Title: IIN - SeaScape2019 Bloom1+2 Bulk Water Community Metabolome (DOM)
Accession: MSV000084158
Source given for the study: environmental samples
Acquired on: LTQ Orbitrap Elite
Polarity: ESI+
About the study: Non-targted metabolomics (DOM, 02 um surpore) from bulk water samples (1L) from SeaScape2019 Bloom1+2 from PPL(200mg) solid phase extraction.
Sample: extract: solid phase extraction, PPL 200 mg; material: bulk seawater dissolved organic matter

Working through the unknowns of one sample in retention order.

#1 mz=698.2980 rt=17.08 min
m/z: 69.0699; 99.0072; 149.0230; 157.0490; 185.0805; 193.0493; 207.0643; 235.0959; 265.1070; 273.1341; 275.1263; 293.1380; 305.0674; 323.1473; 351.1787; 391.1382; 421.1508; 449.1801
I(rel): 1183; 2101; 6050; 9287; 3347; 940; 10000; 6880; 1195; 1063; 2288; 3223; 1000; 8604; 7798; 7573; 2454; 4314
ion: C5H9+; C4H3O3+; C8H5O3+; C7H9O4+; C9H13O4+; C10H9O4+; C11H11O4+; C13H15O4+; C14H17O5+; C16H19NO3+•; C16H19O4+; C16H21O5+; C18H11NO4+•; C17H23O6+; C19H27O6+; C20H23O8+; -; C23H29O9+
ID: Likely formula C33H44O15 ([M+NH4]+, ion C33H48NO15+).

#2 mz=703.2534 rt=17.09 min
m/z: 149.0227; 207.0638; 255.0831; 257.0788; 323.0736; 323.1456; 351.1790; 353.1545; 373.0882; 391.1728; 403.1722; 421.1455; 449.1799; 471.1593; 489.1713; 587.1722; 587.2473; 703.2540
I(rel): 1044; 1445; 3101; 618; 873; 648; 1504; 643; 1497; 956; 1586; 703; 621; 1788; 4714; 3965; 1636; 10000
ion: C8H5O3+; C11H11O4+; C10H16NaO6+; -; C13H16NaO8+; C15H24NaO6+; C19H27O6+; C16H26NaO7+; C17H18NaO8+; C21H27O7+; -; C19H26NaO9+; C23H29O9+; C23H28NaO9+; C23H30NaO10+; C27H32NaO13+; C31H39O11+; C33H44NaO15+ (precursor)
ID: Likely formula C33H44O15 ([M+Na]+, ion C33H44NaO15+).

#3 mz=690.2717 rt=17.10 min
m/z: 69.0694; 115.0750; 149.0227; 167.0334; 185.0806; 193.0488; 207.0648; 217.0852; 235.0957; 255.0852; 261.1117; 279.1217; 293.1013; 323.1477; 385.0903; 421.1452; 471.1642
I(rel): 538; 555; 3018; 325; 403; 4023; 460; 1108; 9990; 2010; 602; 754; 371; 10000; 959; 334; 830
ion: C5H9+; C6H11O2+; C8H5O3+; -; C9H13O4+; C10H9O4+; C11H11O4+; C13H13O3+; C13H15O4+; C12H15O6+; C15H17O4+; C15H19O5+; -; C17H23O6+; C20H17O8+; -; C25H27O9+
ID: Likely formula C34H40O14 ([M+NH4]+, ion C34H44NO14+). Another ion of the same compound would help confirm this.

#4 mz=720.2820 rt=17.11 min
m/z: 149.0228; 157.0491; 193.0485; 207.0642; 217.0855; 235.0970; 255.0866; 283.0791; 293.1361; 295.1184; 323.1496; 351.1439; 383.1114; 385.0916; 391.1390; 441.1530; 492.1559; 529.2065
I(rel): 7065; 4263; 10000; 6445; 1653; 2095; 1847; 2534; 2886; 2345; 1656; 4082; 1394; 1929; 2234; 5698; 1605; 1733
ion: C8H5O3+; C7H9O4+; C10H9O4+; C11H11O4+; C13H13O3+; -; -; -; -; C18H17NO3+•; C20H21NO3+•; C21H21NO4+•; C21H19O7+; C20H17O8+; C23H21NO5+•; C24H25O8+; -; C28H33O10+
ID: Tentative composition C35H46NO15+.

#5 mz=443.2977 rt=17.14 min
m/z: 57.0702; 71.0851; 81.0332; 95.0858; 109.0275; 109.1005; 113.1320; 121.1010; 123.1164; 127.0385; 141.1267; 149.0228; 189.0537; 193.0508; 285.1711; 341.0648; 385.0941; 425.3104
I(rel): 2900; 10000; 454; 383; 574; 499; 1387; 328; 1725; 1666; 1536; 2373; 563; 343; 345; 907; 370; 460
ion: C4H9+; C5H11+; C5H5O+; -; C6H5O2+; C8H13+; C8H17+; -; C9H15+; C6H7O3+; C9H17O+; C8H5O3+; C11H9O3+; -; -; -; -; -
ID: Tentative composition C24H43O7+.

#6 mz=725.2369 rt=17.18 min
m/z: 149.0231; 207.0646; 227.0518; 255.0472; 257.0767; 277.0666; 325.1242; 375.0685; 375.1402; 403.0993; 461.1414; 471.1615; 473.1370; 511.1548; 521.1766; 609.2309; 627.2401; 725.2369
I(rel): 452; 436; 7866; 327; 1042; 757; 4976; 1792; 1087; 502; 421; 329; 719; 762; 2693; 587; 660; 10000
ion: C8H5O3+; C11H11O4+; C8H12NaO6+; C9H12NaO7+; C13H14NaO4+; C12H14NaO6+; C14H22NaO7+; -; C18H24NaO7+; C18H20NaO9+; -; -; -; C25H28NaO10+; C27H30NaO9+; C33H37O11+; -; C35H42NaO15+ (precursor)
ID: Likely formula C35H42O15 ([M+Na]+, ion C35H42NaO15+).

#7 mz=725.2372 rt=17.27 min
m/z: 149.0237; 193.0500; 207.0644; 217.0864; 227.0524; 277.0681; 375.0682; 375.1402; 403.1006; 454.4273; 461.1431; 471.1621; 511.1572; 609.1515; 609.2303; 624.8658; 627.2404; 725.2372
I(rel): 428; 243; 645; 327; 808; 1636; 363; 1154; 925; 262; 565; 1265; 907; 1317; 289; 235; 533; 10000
ion: C8H5O3+; -; C11H11O4+; -; C8H12NaO6+; C12H14NaO6+; C16H16NaO9+; C18H24NaO7+; C20H19O9+; -; C23H25O10+; -; -; -; -; -; -; C35H42NaO15+ (precursor)
ID: Tentative composition C35H42NaO15+.

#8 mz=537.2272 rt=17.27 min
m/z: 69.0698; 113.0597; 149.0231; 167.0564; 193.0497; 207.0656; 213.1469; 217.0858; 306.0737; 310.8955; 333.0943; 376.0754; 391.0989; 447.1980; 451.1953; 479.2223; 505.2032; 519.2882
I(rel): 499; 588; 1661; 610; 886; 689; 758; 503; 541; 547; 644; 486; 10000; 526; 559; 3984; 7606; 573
ion: C5H9+; C6H9O2+; C8H5O3+; -; C10H9O4+; -; C12H21O3+; C13H13O3+; -; -; C15H18NaO7+; -; C17H20NaO9+; C22H32NaO8+ loss of C3H6O3; C23H31O9+ loss of C2H7NaO2; C23H36NaO9+ loss of C2H2O2; C24H34NaO10+ loss of CH4O; -
ID: Tentative composition C25H38NaO11+.

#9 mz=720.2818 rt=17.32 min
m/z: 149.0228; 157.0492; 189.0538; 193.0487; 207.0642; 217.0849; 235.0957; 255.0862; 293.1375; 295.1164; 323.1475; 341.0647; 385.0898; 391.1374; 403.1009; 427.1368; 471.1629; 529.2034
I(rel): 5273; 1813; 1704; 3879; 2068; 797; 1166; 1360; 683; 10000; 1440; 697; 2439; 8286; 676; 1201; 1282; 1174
ion: C8H5O3+; C7H9O4+; C11H9O3+; C10H9O4+; C11H11O4+; C13H13O3+; C13H15O4+; C12H15O6+; C16H21O5+; C15H19O6+; C17H23O6+; C18H13O7+; C20H17O8+; C20H23O8+; C20H19O9+; C23H23O8+; C25H27O9+; C28H33O10+
ID: Likely formula C35H42O15 ([M+NH4]+, ion C35H46NO15+).

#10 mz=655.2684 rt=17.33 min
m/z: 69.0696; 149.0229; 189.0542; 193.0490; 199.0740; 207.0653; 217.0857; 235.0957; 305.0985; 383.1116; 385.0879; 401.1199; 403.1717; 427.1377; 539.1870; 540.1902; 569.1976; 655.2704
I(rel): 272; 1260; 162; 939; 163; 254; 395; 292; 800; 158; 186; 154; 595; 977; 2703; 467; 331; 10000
ion: C5H9+; C8H5O3+; C11H9O3+; C10H9O4+; C13H11O2+; C11H11O4+; C13H13O3+; C13H15O4+; C14H18NaO6+; C21H19O7+; C18H18NaO8+; C19H22NaO8+; C20H28NaO7+; C23H23O8+; C27H32NaO10+; -; -; C33H44NaO12+ (precursor)
ID: Tentative composition C33H44NaO12+.

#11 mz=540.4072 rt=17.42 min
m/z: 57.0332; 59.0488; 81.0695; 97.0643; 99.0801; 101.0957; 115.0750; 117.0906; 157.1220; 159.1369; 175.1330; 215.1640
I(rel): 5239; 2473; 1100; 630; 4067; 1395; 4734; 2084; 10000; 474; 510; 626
ion: C3H5O+; C3H7O+; C6H9+; C6H9O+; C6H11O+; C6H13O+; C6H11O2+; C6H13O2+; C9H17O2+; C9H19O2+; C9H19O3+; C12H23O3+
ID: Likely formula C27H54O9 ([M+NH4]+, ion C27H58NO9+). Class: Organooxygen compounds.
Candidates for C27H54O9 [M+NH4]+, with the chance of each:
- C=CCOCC(C)OCC(C)OCC(C)OCC(C)OCC(C)OCC(C)OCC(C)OCC(C)O (in silico) 19%
- C=CCOC(C)COC(C)COC(C)COC(C)COC(C)COC(C)COC(C)COC(C)CO (in silico) 3%
- something else 78%

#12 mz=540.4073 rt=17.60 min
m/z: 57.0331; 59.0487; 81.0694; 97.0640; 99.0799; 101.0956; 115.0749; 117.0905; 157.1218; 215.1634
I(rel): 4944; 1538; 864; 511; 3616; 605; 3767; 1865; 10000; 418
ion: C3H5O+; C3H7O+; C6H9+; C6H9O+; C6H11O+; C6H13O+; C6H11O2+; C6H13O2+; C9H17O2+; C12H23O3+
ID: Likely formula C27H54O9 ([M+NH4]+, ion C27H58NO9+). Class: Organooxygen compounds.
Candidates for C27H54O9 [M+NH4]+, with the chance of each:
- C=CCOCC(C)OCC(C)OCC(C)OCC(C)OCC(C)OCC(C)OCC(C)OCC(C)O (in silico) 19%
- C=CCOC(C)COC(C)COC(C)COC(C)COC(C)COC(C)COC(C)COC(C)CO (in silico) 3%
- something else 78%

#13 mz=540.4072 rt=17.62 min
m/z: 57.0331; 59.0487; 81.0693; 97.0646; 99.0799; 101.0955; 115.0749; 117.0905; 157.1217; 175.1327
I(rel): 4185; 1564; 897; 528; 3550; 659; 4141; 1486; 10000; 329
ion: C3H5O+; C3H7O+; C6H9+; C6H9O+; C6H11O+; C6H13O+; C6H11O2+; C6H13O2+; C9H17O2+; -
ID: Likely formula C27H54O9 ([M+NH4]+, ion C27H58NO9+). Class: Organooxygen compounds.
Candidates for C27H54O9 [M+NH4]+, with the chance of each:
- C=CCOCC(C)OCC(C)OCC(C)OCC(C)OCC(C)OCC(C)OCC(C)OCC(C)O (in silico) 19%
- C=CCOC(C)COC(C)COC(C)COC(C)COC(C)COC(C)COC(C)COC(C)CO (in silico) 3%
- something else 78%

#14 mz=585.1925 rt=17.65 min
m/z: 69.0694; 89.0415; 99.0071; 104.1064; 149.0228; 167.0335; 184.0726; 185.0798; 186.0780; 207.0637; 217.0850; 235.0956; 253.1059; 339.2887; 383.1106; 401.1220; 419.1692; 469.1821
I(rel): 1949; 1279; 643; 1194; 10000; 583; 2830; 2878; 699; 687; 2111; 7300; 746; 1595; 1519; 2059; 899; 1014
ion: C5H9+; -; C4H3O3+; -; C8H5O3+; C8H7O4+; C9H12O4+•; C9H13O4+; -; C11H11O4+; C13H13O3+; C13H15O4+; C13H17O5+; -; C21H19O7+; C21H21O8+; C22H27O8+; -
ID: Likely formula C30H32O12 ([M+H]+, ion C30H33O12+). Class: Carboxylic acids and derivatives.

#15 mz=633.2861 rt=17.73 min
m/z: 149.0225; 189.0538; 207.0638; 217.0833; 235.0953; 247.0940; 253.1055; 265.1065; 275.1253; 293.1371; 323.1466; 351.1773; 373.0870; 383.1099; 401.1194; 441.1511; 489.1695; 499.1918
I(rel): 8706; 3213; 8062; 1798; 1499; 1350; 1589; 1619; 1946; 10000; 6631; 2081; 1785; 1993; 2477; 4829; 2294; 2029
ion: C8H5O3+; C11H9O3+; C11H11O4+; -; C13H15O4+; -; C13H17O5+; C14H17O5+; -; C16H21O5+; C17H23O6+; -; -; C21H19O7+; -; -; -; -
ID: Tentative composition C33H45O12+.

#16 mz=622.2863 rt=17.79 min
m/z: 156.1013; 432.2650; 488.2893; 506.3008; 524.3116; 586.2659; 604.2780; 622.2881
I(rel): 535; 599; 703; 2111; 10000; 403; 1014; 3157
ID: Precursor loses H2O to 604.2780, H3PO4 to 524.3116. Small ions: 156.1013 C8H14NO2+. Formula: undetermined. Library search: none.

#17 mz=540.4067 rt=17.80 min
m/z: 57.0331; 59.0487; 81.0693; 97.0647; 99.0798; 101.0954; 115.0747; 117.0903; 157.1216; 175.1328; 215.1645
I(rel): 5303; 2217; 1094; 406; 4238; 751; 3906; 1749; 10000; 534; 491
ion: C3H5O+; C3H7O+; C6H9+; C6H9O+; C6H11O+; C6H13O+; C6H11O2+; C6H13O2+; C9H17O2+; C9H19O3+; -
ID: Likely formula C27H54O9 ([M+NH4]+, ion C27H58NO9+). Class: Organooxygen compounds.
Candidates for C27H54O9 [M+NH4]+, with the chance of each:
- C=CCOCC(C)OCC(C)OCC(C)OCC(C)OCC(C)OCC(C)OCC(C)OCC(C)O (in silico) 19%
- C=CCOC(C)COC(C)COC(C)COC(C)COC(C)COC(C)COC(C)COC(C)CO (in silico) 3%
- something else 78%

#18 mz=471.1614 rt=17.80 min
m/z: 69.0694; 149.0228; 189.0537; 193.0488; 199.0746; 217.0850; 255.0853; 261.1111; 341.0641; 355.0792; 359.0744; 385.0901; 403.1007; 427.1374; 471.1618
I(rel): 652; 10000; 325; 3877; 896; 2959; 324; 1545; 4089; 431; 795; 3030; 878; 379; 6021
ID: Tentative formulas, best first: C25H27O9+ 0.87. Under C25H27O9+: fragment formulas: 403.1007 C20H19O9+, 385.0901 C20H17O8+, 359.0744 C18H15O8+, 355.0792 C19H15O7+, 341.0641 C18H13O7+, 261.1111 C15H17O4+, 217.0850 C13H13O3+, 199.0746 C13H11O2+, 193.0488 C10H9O4+, 149.0228 C8H5O3+, 69.0694 C5H9+. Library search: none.

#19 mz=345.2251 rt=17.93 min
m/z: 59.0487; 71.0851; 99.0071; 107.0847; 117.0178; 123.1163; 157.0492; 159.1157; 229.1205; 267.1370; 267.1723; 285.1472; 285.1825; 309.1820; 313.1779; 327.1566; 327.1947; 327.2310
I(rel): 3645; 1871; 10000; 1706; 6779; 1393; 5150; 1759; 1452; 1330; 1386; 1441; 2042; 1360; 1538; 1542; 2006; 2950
ion: C3H7O+; C5H11+; C4H3O3+; C8H11+; C4H5O4+; C9H15+; C7H9O4+; C12H15+; C15H17O2+; -; -; -; -; -; -; -; -; -
ID: Tentative composition C18H33O6+.
Candidates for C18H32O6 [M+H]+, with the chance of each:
- bis(3-butoxypropyl) (Z)-but-2-enedioate, CCCCOCCCOC(=O)C=CC(=O)OCCCOCCCC 4%
- bis[1-(3-methylbutoxy)ethyl] (E)-but-2-enedioate, CC(C)CCOC(C)OC(=O)C=CC(=O)OC(C)OCCC(C)C 4%
- bis(1-pentoxyethyl) (Z)-but-2-enedioate, CCCCCOC(C)OC(=O)C=CC(=O)OC(C)OCCCCC 3%
- something else 89%

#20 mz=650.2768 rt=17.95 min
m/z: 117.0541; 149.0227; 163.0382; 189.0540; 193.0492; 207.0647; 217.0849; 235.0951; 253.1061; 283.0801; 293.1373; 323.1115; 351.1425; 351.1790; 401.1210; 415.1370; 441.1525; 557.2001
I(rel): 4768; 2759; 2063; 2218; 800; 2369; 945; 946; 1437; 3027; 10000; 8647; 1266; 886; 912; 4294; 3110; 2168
ion: C5H9O3+; C8H5O3+; C9H7O3+; C11H9O3+; C10H9O4+; C11H11O4+; C13H13O3+; C13H15O4+; C13H17O5+; C13H15O7+; C16H21O5+; C16H19O7+; C18H23O7+; C19H27O6+; C21H21O8+; C22H23O8+; C24H25O8+; C29H33O11+ loss of C3H11NO2
ID: Likely formula C32H40O13 ([M+NH4]+, ion C32H44NO13+).

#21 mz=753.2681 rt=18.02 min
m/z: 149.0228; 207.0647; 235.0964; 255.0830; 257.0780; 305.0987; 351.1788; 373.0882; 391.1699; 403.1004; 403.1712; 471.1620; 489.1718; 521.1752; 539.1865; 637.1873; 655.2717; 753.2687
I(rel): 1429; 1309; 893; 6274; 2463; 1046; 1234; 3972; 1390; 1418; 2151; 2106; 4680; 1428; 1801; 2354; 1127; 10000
ion: C8H5O3+; C11H11O4+; C13H15O4+; C10H16NaO6+; C13H14NaO4+; C14H18NaO6+; C19H27O6+; C17H18NaO8+; C19H28NaO7+; C20H19O9+; C20H28NaO7+; -; C23H30NaO10+; C27H30NaO9+; C27H32NaO10+; C31H34NaO13+; -; C37H46NaO15+ (precursor)
ID: Likely formula C37H46O15 ([M+Na]+, ion C37H46NaO15+).

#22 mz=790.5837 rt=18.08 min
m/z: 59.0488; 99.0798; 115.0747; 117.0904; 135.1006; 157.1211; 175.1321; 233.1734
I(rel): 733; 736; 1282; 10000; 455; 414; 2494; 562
ion: C3H7O+; C6H11O+; C6H11O2+; C6H13O2+; C6H15O3+; C9H17O2+; C9H19O3+; C12H25O4+
ID: Likely CC(O)COC(C)COC(C)COC(C)COC(C)COC(C)COC(C)COC(C)COC(C)COC(C)COC(C)COC(C)COC(C)CO (C39H80O14, [M+NH4]+). Class: Organooxygen compounds.
Candidates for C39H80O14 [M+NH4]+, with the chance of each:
- CC(O)COC(C)COC(C)COC(C)COC(C)COC(C)COC(C)COC(C)COC(C)COC(C)COC(C)COC(C)COC(C)CO 75%
- something else 25%

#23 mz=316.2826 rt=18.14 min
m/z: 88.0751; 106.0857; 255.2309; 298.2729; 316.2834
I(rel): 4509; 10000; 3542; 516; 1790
ion: C4H10NO+; C4H12NO2+; C16H31O2+ loss of C2H7NO; C18H36NO2+ loss of H2O; C18H38NO3+ (precursor)
ID: Likely N,N-bis(2-hydroxyethyl)tetradecanamide, CCCCCCCCCCCCCC(=O)N(CCO)CCO or a close isomer (C18H37NO3, [M+H]+). Class: Fatty Acyls.
Candidates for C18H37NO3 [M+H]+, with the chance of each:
- N,N-bis(2-hydroxyethyl)tetradecanamide, CCCCCCCCCCCCCC(=O)N(CCO)CCO 73%
- something else 27%

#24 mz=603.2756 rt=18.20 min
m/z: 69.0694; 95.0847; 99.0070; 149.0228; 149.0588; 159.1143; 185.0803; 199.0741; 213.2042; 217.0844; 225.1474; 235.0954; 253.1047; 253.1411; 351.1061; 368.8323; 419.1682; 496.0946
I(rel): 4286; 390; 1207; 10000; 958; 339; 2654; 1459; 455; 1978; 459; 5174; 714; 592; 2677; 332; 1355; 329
ion: C5H9+; -; C4H3O3+; C8H5O3+; C9H9O2+; -; C9H13O4+; C13H11O2+; -; C13H13O3+; C13H21O3+; C13H15O4+; -; -; C17H19O8+; -; C22H27O8+; -
ID: Tentative composition C32H43O11+.

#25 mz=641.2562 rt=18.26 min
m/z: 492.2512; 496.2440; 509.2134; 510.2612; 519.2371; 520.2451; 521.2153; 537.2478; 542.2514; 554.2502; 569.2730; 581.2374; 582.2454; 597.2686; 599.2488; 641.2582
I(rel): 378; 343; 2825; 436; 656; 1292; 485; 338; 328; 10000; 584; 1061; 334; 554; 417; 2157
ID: Precursor loses C2H4O2 to 581.2374. Tentative formulas, best first: C35H37N4O8+ 0.22; C29H46NaO12S+ 0.11. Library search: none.
